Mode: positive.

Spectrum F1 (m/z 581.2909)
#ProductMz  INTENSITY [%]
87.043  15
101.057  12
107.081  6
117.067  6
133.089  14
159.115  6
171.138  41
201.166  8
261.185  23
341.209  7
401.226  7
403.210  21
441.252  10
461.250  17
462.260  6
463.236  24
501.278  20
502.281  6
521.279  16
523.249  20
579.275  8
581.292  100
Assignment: Tentative composition C28H46NaO11+. This scan alone may not settle the call. RT 5.5 min.

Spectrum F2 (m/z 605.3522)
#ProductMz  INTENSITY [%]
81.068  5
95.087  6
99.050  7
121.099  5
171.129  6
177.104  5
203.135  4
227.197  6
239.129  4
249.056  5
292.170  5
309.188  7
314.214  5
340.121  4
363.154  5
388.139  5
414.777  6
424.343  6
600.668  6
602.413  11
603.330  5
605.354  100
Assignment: Tentative composition C28H54NaO12+. This scan alone may not settle the call. RT 5.5 min.

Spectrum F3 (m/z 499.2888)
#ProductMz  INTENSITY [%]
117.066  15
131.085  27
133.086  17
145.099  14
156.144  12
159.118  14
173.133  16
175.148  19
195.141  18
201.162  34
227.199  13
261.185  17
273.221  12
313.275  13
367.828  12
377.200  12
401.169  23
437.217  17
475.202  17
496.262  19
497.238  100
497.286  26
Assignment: Fragments with one fitting formula: 173.133 C13H17+, 159.118 C12H15+, 131.085 C10H11+, 117.066 C4H9N2O2+. No formula scored well. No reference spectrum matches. RT 5.5 min.

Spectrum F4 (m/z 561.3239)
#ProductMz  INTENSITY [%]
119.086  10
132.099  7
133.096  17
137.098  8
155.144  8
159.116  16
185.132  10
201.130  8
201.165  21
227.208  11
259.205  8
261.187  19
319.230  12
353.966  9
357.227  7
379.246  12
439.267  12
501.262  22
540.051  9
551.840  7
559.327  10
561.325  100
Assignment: Tentative composition C26H50NaO11+. This scan alone may not settle the call. RT 5.5 min.

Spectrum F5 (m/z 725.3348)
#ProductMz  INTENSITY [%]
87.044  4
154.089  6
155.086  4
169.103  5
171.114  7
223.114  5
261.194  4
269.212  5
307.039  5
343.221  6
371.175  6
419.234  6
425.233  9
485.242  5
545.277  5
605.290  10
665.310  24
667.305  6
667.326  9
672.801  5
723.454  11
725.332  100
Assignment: Tentative composition C34H54NaO15+. RT 5.5 min.

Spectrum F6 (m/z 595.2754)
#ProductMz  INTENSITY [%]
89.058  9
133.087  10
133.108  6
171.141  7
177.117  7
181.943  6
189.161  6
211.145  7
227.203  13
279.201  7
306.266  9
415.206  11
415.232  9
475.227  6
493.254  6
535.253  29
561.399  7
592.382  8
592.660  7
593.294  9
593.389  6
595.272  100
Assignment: Tentative composition C28H44NaO12+. This scan alone may not settle the call. RT 5.5 min.

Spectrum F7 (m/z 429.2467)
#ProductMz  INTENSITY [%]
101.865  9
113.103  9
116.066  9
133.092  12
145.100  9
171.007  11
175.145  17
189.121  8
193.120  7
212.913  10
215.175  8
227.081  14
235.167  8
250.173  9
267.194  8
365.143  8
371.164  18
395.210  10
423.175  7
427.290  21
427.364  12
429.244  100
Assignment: Mass differences fit C6H10O5 to 267.194. Fragments with one fitting formula: 145.100 C11H13+. No formula scored well. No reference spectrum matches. RT 5.5 min.

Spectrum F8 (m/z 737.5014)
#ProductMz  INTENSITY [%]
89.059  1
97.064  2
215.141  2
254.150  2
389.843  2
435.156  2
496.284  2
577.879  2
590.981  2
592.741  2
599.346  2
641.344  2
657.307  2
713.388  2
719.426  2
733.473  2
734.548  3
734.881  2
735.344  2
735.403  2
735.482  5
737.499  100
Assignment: Ion formula C36H74NaO13+; adduct and structure open. This ion alone may not settle the call. RT 5.6 min.

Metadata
Species: Homo sapiens
Mass spectrometer: maXis
Study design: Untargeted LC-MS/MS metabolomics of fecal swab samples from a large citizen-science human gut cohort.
Material: feces
Clinical group: healthy
Extract: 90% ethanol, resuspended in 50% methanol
Study: AmericanGut3K dataset
Repository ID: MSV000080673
